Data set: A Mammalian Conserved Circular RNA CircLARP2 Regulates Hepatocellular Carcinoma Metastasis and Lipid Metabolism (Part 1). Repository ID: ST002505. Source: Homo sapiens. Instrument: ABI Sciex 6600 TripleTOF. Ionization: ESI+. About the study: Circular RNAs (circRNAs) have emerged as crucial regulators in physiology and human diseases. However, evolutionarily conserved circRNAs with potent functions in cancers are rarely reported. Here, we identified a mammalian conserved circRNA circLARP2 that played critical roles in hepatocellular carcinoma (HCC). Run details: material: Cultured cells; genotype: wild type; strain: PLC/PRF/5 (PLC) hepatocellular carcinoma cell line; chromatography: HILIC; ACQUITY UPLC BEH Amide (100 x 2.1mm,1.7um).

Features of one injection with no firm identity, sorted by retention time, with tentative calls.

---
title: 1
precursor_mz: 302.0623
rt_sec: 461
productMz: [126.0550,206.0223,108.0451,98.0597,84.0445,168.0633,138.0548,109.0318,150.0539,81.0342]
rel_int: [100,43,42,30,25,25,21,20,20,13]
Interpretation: Likely N-Acetyl-D-Glucosamine 6-Phosphate, CC(=O)NC1C(O)OC(COP(=O)(O)O)C(O)C1O (C8H16NO9P, [M+H]+). Likely class: Organooxygen compounds.
Structure candidates for C8H16NO9P [M+H]+, most likely first: N-Acetyl-D-Glucosamine 6-Phosphate, CC(=O)NC1C(O)OC(COP(=O)(O)O)C(O)C1O (0.72) | CC(=O)NC(C=O)C(O)C(O)C(O)COP(=O)(O)O (0.03) | not listed (0.25)
Peak formulas, by exact mass: m/z 206.0223 C6H9NO5P+ (loss of C2H8O4) | m/z 150.0539 C8H8NO2+ | m/z 138.0548 C7H8NO2+ | m/z 126.0550 C6H8NO2+ | m/z 108.0451 C6H6NO+ | m/z 98.0597 C5H8NO+ | m/z 84.0445 C4H6NO+ | m/z 81.0342 C5H5O+

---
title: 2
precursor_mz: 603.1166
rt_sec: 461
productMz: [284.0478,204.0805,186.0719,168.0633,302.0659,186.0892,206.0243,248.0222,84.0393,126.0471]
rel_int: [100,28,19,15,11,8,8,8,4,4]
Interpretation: Tentative composition C16H33N2O18P2+. This ion alone may not settle the call. The spectrum may be mixed.
Peak formulas, by exact mass: m/z 302.0659 C15H12NO6+ | m/z 284.0478 C15H11NO3P+ | m/z 204.0805 C15H10N+ | m/z 186.0892 C5H17NO4P+

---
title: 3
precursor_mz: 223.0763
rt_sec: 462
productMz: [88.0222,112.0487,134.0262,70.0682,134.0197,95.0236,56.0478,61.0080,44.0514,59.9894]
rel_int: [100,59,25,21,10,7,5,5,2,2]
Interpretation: Likely Cystathionine, NC(CCSCC(N)C(=O)O)C(=O)O (C7H14N2O4S, [M+H]+). Likely class: Carboxylic acids and derivatives. This scan alone may not settle the call.
Structure candidates for C7H14N2O4S [M+H]+, most likely first: Cystathionine, NC(CCSCC(N)C(=O)O)C(=O)O (0.78) | not listed (0.22)
Peak formulas, by exact mass: m/z 134.0262 C4H8NO2S+ (loss of C3H7NO2) | m/z 95.0236 C4H3N2O+ | m/z 88.0222 C3H6NS+
